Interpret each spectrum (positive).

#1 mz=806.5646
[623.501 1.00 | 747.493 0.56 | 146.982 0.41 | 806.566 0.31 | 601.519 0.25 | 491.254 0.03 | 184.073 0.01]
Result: Fragments: 747.493 C41H73NaO8P+, 146.982 C2H5NaO4P+. Probably PC 36:3, C44H82NO8P, as [M+Na]+. Eluted at 19.3 min.

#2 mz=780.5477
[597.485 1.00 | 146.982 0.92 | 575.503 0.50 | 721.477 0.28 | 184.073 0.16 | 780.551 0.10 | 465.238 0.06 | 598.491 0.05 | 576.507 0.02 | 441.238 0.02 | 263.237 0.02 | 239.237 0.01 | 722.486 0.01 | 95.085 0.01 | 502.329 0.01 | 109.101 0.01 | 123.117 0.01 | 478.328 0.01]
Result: Assigned ions: 721.477 C39H71NaO8P+, 575.503 C37H67O4+, 465.238 C23H39NaO6P+, 146.982 C2H5NaO4P+. C42H80NNaO8P+; most likely C42H80NO8P as [M+Na]+. No structure assigned. Eluted at 18.9 min.

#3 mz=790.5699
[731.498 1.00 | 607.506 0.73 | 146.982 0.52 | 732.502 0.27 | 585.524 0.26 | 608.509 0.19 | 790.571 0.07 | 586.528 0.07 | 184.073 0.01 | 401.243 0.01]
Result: Assigned ions: 731.498 C41H73NaO7P+, 146.982 C2H5NaO4P+. C44H82NNaO7P+; most likely C44H82NO7P as [M+Na]+. No structure assigned. Eluted at 19.8 min.

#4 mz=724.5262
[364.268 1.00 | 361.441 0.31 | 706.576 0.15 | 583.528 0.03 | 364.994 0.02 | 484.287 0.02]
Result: Best ion formula, uncertain: C41H75NO7P+. Eluted at 20.0 min.

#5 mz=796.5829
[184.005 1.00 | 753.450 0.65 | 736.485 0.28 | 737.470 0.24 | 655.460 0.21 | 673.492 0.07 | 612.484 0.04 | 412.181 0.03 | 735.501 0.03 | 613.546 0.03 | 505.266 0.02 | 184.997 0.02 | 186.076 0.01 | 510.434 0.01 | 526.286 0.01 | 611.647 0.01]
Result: Best ion formula, uncertain: C45H83NO8P+. A better scan would help confirm this. Much of the strong signal is not assigned to this ion. Eluted at 19.7 min.

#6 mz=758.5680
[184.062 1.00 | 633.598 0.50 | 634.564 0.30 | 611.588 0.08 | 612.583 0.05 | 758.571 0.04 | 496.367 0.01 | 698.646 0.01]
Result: Best ion formula, uncertain: C42H81NO8P+. A better scan would help confirm this. Much of the strong signal is not assigned to this ion. Eluted at 19.9 min.

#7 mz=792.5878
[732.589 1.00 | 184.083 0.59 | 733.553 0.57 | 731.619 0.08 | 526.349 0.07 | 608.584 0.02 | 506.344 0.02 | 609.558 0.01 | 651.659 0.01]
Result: Best ion formula, uncertain: C46H83NO7P+. Eluted at 19.8 min.

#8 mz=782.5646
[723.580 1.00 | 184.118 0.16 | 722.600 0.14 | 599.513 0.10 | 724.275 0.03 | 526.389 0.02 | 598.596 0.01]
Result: Best ion formula, uncertain: C42H82NNaO8P+. Eluted at 18.8 min.

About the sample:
Sample origin: Homo sapiens
Study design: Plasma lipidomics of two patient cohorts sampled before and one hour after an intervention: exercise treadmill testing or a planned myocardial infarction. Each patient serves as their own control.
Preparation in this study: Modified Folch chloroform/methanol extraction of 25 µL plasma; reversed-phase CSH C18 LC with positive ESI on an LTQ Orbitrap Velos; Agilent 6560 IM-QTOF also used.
Sample: material: plasma; method: LC-MS positive mode, Orbitrap Velos, CSH column; extract: modified Folch chloroform/methanol
Data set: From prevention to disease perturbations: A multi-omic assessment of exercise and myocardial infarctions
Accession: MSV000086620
